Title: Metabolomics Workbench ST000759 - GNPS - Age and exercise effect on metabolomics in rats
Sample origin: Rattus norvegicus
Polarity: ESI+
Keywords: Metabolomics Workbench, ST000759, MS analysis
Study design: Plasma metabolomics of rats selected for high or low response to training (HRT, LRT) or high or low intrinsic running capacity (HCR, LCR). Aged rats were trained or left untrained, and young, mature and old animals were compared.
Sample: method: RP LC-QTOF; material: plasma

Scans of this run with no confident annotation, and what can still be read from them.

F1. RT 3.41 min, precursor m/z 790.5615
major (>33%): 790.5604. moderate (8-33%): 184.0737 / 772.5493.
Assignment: Likely the lipid PC 34:2;O2 (C42H80NO10P, [M+H]+).
Annotated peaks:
- 184.0737: C5H15NO4P+
- 772.5493: C42H79NO9P+ loss of H2O
- 790.5604: C42H81NO10P+ (precursor)

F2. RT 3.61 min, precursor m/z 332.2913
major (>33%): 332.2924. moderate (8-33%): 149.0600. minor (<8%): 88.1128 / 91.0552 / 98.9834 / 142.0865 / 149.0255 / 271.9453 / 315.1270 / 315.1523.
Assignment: Ion formula probably C20H39NNaO+. Another ion of the same compound would help confirm this.

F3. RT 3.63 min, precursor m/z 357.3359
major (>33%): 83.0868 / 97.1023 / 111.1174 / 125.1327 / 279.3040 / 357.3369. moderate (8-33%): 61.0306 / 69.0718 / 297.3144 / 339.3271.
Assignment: C22H45O3+; most likely C22H44O3 as [M+H]+. No structure assigned.
Annotated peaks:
- 111.1174: C8H15+
- 125.1327: C9H17+
- 279.3040: C20H39+ loss of C2H6O3
- 297.3144: C20H41O+ loss of C2H4O2
- 339.3271: C22H43O2+ loss of H2O
- 357.3369: C22H45O3+ (precursor)
Possible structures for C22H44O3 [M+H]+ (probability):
- 2-hydroxyicosyl acetate, CCCCCCCCCCCCCCCCCCC(O)COC(C)=O: 8%
- [(7R,11R)-3-hydroxy-3,7,11,15-tetramethylhexadecyl] acetate, CC(=O)OCCC(C)(O)CCCC(C)CCCC(C)CCCC(C)C: 5%
- 20-hydroxyicosyl acetate, CC(=O)OCCCCCCCCCCCCCCCCCCCCO: 4%
- something else: 83%

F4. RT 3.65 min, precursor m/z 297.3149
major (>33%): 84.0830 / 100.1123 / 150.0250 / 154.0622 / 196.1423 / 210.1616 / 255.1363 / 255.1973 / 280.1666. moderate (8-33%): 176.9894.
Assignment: No confident formula. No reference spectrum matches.

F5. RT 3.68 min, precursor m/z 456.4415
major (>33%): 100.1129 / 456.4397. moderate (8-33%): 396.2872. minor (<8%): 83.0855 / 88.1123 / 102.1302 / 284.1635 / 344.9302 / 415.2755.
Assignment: Candidate ion formulas, none certain: C28H58NO3+, score 0.53. Top candidate: [M+H]+ of C28H57NO3. If C28H58NO3+: main product ions: 100.1129 C6H14N+, 88.1123 C5H14N+, 83.0855 C6H11+. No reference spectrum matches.

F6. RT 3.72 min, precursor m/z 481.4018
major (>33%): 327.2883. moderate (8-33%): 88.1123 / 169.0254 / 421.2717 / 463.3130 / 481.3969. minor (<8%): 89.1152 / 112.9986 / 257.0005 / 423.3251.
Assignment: Low-mass fragments fit 88.1123 C5H14N+. Candidate ion formulas, none certain: C28H53N2O4+, score 0.12. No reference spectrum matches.

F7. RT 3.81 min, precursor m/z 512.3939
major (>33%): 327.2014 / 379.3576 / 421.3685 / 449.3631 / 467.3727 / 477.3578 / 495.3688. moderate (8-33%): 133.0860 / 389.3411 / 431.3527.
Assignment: C29H54NO6+; most likely C29H50O6 as [M+NH4]+. No structure assigned.
Annotated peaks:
- 379.3576: C25H47O2+
- 389.3411: C26H45O2+
- 421.3685: C27H49O3+ loss of C2H5NO3
- 431.3527: C28H47O3+ loss of CH7NO3
- 449.3631: C28H49O4+ loss of CH5NO2
- 467.3727: C28H51O5+ loss of CH3NO
- 477.3578: C29H49O5+ loss of H2O + NH3
- 495.3688: C29H51O6+ loss of NH3

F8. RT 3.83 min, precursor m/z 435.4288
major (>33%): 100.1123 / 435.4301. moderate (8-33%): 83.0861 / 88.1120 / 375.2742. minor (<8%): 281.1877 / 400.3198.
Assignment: Ion formula probably C28H55N2O+. A better scan would help confirm this.
Annotated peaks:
- 83.0861: C6H11+
- 88.1120: C5H14N+
- 100.1123: C6H14N+
- 435.4301: C28H55N2O+ (precursor)

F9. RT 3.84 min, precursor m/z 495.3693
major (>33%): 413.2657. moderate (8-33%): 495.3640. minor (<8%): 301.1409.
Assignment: Ion formula probably C29H51O6+. Another ion of the same compound would help confirm this. Much of the strong signal is not assigned to this ion.

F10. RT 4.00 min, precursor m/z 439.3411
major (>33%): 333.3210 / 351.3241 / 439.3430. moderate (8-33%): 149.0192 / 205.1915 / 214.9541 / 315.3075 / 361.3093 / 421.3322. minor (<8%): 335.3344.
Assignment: Ion formula probably C26H47O5+. A better scan would help confirm this.

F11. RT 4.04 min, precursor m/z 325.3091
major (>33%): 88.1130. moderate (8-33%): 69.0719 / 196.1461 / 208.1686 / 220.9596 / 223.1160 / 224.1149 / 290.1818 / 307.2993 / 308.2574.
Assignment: Ion formula probably C21H41O2+. A better scan would help confirm this.

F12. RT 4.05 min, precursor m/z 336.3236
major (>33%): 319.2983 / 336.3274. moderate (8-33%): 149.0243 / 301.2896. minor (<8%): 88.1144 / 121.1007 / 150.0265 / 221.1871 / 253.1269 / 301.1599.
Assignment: Mass differences fit NH3 to 319.2983. Low-mass fragments fit 121.1007 C9H13+. No confident formula. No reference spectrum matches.

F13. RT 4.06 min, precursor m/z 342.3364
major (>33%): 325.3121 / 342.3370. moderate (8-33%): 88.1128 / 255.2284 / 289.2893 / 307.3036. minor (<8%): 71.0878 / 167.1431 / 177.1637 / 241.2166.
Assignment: Composition C21H44NO2+; not identified further. A better scan would help confirm this.
Annotated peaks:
- 167.1431: C11H19O+
- 177.1637: C13H21+
- 241.2166: C15H29O2+
- 289.2893: C21H37+ loss of 2 H2O + NH3
- 325.3121: C21H41O2+ loss of NH3
- 342.3370: C21H44NO2+ (precursor)
Possible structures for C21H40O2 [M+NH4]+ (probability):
- 10-[(1R,2S)-2-octylcyclopropyl]decanoic acid, CCCCCCCCC1CC1CCCCCCCCCC(=O)O: 18%
- 8-[(1S,2R)-2-decylcyclopropyl]octanoic acid, CCCCCCCCCCC1CC1CCCCCCCC(=O)O: 4%
- CCCCCCC1CC1CCCCCCCCCCCC(=O)O (in silico): 3%
- something else: 75%

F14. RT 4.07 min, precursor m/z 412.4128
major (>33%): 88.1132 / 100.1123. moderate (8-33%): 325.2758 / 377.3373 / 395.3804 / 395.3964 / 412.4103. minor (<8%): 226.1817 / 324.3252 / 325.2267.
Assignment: Ion formula probably C26H54NO2+. A better scan would help confirm this.

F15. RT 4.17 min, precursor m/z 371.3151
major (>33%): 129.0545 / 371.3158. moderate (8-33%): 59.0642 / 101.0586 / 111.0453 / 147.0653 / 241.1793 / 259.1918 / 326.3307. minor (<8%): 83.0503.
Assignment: Composition C22H43O4+; not identified further. A better scan would help confirm this.
Annotated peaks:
- 129.0545: C6H9O3+
- 147.0653: C6H11O4+
- 241.1793: C14H25O3+
- 259.1918: C14H27O4+
- 371.3158: C22H43O4+ (precursor)

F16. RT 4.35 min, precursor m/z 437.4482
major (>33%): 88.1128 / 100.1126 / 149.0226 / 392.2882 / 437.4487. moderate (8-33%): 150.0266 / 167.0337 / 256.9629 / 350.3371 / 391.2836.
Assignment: Composition C28H57N2O+; not identified further. A better scan would help confirm this.

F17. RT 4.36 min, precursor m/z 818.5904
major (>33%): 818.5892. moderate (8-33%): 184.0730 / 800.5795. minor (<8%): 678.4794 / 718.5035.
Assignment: C44H85NO10P+; most likely C44H84NO10P as [M+H]+. No structure assigned. Likely class: Glycerophospholipids.
Annotated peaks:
- 184.0730: C5H15NO4P+
- 718.5035: C38H73NO9P+
- 800.5795: C44H83NO9P+ loss of H2O
- 818.5892: C44H85NO10P+ (precursor)

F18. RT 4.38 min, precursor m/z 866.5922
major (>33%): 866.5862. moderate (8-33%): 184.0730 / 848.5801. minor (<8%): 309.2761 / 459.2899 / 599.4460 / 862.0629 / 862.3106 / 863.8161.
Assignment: Likely the lipid PC 40:6;O2 (C48H84NO10P, [M+H]+).
Annotated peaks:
- 184.0730: C5H15NO4P+
- 848.5801: C48H83NO9P+ loss of H2O
- 866.5862: C48H85NO10P+ (precursor)

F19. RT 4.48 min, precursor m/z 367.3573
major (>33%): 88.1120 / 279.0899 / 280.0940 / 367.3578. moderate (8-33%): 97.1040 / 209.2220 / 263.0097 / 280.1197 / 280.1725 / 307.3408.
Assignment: Low-mass fragments fit 88.1120 C5H14N+. No confident formula. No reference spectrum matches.

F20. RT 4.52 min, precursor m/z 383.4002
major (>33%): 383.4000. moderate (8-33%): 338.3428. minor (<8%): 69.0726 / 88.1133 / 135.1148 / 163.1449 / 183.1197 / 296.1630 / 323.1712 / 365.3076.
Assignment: Ion formula probably C24H51N2O+. A better scan would help confirm this.

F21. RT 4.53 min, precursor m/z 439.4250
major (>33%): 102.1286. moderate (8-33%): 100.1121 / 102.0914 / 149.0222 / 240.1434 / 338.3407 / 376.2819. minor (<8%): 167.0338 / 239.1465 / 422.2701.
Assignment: Low-mass fragments fit 102.1286 C6H16N+, 100.1121 C6H14N+. Candidate ion formulas, none certain: C27H55N2O2+, score 0.23. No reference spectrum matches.

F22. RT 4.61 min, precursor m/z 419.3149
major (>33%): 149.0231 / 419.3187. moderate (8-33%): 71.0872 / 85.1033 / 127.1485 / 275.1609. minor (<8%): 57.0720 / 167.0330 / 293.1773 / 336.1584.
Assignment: C26H43O4+; most likely C26H42O4 as [M+H]+. No structure assigned. Likely class: Benzene and substituted derivatives. A better scan would help confirm this.
Annotated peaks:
- 127.1485: C9H19+
- 149.0231: C8H5O3+
- 419.3187: C26H43O4+ (precursor)
Possible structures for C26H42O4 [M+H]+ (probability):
- Diisononyl phthalate, CC(C)CCCCCCOC(=O)c1ccccc1C(=O)OCCCCCCC(C)C: 19%
- bis(4,5-dimethylheptyl) benzene-1,2-dicarboxylate, CCC(C)C(C)CCCOC(=O)c1ccccc1C(=O)OCCCC(C)C(C)CC: 5%
- Bis(3,5,5-trimethylhexyl) phthalate, CC(CCOC(=O)c1ccccc1C(=O)OCCC(C)CC(C)(C)C)CC(C)(C)C: 4%
- something else: 72%

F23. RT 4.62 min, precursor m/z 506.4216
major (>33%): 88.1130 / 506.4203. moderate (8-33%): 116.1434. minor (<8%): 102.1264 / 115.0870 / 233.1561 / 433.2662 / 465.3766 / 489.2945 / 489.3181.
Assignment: Low-mass fragments fit 116.1434 C7H18N+, 115.0870 C5H11N2O+, 88.1130 C5H14N+. No confident formula. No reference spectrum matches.

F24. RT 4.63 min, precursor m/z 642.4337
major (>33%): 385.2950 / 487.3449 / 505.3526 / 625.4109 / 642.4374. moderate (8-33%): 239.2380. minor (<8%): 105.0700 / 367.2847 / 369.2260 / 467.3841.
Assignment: Low-mass fragments fit 105.0700 C8H9+. No confident formula. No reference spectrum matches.

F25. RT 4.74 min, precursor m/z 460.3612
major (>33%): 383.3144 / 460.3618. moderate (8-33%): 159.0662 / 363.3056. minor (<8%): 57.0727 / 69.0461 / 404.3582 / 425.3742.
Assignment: Ion formula probably C25H50NO6+.
Annotated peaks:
- 159.0662: C7H11O4+
- 383.3144: C23H43O4+ loss of C2H7NO2
- 460.3618: C25H50NO6+ (precursor)

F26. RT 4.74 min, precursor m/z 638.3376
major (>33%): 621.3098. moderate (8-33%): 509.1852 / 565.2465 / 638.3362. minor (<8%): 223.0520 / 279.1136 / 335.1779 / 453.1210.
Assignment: Ion formula probably C33H54NO7P2+.
Annotated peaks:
- 453.1210: C21H27O7P2+
- 509.1852: C25H35O7P2+
- 565.2465: C29H43O7P2+ loss of C4H11N
- 621.3098: C33H51O7P2+ loss of NH3
- 638.3362: C33H54NO7P2+ (precursor)
Possible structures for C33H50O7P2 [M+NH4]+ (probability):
- CC(C)(C)c1ccc(OP2OCC3(CO2)COP(=O)(Oc2ccc(C(C)(C)C)cc2C(C)(C)C)OC3)c(C(C)(C)C)c1: 39%
- something else: 61%

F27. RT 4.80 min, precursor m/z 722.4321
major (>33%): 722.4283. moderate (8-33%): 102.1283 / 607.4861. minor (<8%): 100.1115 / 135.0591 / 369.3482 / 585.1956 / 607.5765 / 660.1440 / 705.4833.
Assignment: Low-mass fragments fit 102.1283 C6H16N+, 100.1115 C6H14N+. No confident formula. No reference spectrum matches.

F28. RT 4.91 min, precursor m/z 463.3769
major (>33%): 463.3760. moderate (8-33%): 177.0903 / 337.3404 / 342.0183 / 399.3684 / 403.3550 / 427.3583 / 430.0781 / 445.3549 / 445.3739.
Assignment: Ion formula probably C29H51O4+. Another ion of the same compound would help confirm this.

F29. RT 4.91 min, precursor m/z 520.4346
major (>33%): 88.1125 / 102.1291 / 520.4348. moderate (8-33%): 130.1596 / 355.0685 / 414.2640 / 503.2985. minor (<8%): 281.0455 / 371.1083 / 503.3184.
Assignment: Low-mass fragments fit 130.1596 C8H20N+, 88.1125 C5H14N+. No confident formula. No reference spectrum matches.

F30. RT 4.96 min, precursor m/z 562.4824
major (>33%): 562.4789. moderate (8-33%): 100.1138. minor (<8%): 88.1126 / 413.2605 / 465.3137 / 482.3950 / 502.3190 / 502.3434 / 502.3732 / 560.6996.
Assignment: Low-mass fragments fit 88.1126 C5H14N+. No confident formula. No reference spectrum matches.

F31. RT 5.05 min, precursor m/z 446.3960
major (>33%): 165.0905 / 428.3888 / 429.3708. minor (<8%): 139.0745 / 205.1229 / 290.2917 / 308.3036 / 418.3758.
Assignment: Mass differences fit NH3 to 429.3708. Candidate ion formulas, none certain: C27H53NNaO2+, score 0.08. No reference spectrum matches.

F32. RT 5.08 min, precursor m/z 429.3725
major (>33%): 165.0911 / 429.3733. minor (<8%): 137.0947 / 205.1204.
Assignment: Composition C29H49O2+; not identified further. Likely class: Prenol lipids. A better scan would help confirm this.
Annotated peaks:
- 165.0911: C10H13O2+
- 429.3733: C29H49O2+ (precursor)
Possible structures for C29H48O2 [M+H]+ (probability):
- Cc1c(C)c2c(c(C)c1O)CCC(C)(C=CCC(C)CCCC(C)CCCC(C)C)O2: 21%
- something else: 79%

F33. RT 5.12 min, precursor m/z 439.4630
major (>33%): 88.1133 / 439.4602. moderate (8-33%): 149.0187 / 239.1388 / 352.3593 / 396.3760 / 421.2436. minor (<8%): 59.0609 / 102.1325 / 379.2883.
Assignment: Composition C28H59N2O+; not identified further. A better scan would help confirm this.

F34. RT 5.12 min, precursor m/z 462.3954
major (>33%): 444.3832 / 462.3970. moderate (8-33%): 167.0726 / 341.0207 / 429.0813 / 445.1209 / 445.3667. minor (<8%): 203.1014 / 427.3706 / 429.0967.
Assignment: Ion formula probably C29H52NO3+.
